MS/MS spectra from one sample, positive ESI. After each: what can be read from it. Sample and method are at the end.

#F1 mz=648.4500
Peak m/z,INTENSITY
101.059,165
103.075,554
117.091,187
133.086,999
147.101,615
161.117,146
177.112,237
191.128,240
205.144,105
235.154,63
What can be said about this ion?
C30H66NO13+; most likely C30H62O13 as [M+NH4]+. No structure assigned. Retention 2.9 min.
Annotated peaks: 101.059 C5H9O2+ | 103.075 C5H11O2+ | 117.091 C6H13O2+ | 133.086 C6H13O3+ | 147.101 C7H15O3+ | 161.117 C8H17O3+ | 177.112 C8H17O4+ | 191.128 C9H19O4+ | 205.144 C10H21O4+ | 235.154 C11H23O5+

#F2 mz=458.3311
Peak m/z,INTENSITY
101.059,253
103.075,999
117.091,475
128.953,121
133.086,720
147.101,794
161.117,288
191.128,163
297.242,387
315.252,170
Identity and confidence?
C21H48NO9+; most likely C21H44O9 as [M+NH4]+. No structure assigned. Class: Organooxygen compounds. Retention 2.9 min.
Annotated peaks: 101.059 C5H9O2+ | 103.075 C5H11O2+ | 117.091 C6H13O2+ | 133.086 C6H13O3+ | 147.101 C7H15O3+ | 161.117 C8H17O3+ | 191.128 C9H19O4+ | 297.242 C18H33O3+ | 315.252 C18H35O4+

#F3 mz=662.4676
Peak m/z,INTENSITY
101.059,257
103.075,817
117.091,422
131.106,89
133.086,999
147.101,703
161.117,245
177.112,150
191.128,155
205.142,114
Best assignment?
By mass alone: 161.117 C8H17O3+, 147.101 C7H15O3+, 133.086 C6H13O3+, 117.091 C6H13O2+, 101.059 C5H9O2+. Retention 3.0 min.

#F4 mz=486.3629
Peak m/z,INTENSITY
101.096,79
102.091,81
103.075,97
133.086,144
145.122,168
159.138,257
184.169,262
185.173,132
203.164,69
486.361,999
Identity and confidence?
By mass alone: 159.138 C9H19O2+, 145.122 C8H17O2+, 133.086 C6H13O3+, 102.091 C5H12NO+. Retention 3.5 min.

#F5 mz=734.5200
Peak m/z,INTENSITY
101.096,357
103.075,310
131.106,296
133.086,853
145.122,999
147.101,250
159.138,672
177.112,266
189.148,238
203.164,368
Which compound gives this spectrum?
By mass alone: 159.138 C9H19O2+, 147.101 C7H15O3+, 145.122 C8H17O2+, 133.086 C6H13O3+, 131.106 C7H15O2+, 103.075 C5H11O2+. Tentative formulas, best first: C42H72NO9+, score 0.16. Retention 3.6 min.

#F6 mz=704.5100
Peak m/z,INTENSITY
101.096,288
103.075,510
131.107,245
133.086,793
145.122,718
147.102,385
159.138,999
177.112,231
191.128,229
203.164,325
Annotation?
By mass alone: 159.138 C9H19O2+, 147.102 C7H15O3+, 145.122 C8H17O2+, 133.086 C6H13O3+, 131.107 C7H15O2+, 103.075 C5H11O2+, 101.096 C6H13O+. Tentative formulas, best first: C41H70NO8+, score 0.19. Retention 4.1 min.

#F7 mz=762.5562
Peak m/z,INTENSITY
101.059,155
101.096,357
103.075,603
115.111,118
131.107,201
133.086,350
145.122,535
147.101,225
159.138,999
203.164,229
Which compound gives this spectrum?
By mass alone: 159.138 C9H19O2+, 147.101 C7H15O3+, 145.122 C8H17O2+, 133.086 C6H13O3+, 131.107 C7H15O2+, 115.111 C7H15O+, 103.075 C5H11O2+, 101.096 C6H13O+, 101.059 C5H9O2+. Retention 4.2 min.

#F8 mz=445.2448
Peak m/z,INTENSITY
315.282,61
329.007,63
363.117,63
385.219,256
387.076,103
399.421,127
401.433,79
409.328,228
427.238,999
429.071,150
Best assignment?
Tentative formulas, best first: C28H33N2O3+, score 0.26; C20H37N4O5S+, score 0.08. Retention 4.8 min.

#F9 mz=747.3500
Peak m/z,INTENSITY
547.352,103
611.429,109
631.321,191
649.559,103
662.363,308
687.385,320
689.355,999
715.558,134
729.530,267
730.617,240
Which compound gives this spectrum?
Tentative formulas, best first: C41H56N4O3PS2+, score 0.08. Retention 9.9 min.

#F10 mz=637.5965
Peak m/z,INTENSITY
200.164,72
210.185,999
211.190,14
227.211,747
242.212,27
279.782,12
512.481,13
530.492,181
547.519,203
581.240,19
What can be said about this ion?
Tentative formulas, best first: C38H77N4O3+, score 0.18. Retention 14.7 min.

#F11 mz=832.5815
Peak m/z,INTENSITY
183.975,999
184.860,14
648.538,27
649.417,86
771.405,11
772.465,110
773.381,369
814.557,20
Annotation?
Tentative composition C48H83NO8P+. Retention 17.8 min.

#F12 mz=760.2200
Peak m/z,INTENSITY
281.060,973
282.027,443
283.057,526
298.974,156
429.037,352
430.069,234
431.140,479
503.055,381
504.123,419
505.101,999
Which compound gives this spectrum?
Likely siloxane background ion. This scan alone may not settle the call. Retention 22.5 min.

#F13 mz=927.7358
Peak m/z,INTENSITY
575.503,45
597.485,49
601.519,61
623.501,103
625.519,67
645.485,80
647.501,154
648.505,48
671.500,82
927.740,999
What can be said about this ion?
Tentative composition C59H100NaO6+. Retention 26.9 min.
Annotated peaks: 575.503 C37H67O4+ | 601.519 C39H69O4+ | 625.519 C41H69O4+ | 671.500 C43H68NaO4+ | 927.740 precursor

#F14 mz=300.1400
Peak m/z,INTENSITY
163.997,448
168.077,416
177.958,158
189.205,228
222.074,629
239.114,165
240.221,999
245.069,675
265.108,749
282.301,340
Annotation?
Tentative composition C10H18N7O4+. Retention 31.6 min.

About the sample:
Species: Homo sapiens
Instrument: LTQ Velos ETD
Clinical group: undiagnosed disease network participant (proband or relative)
Material: blood plasma
Method: LC-MS/MS lipidomics positive mode
Data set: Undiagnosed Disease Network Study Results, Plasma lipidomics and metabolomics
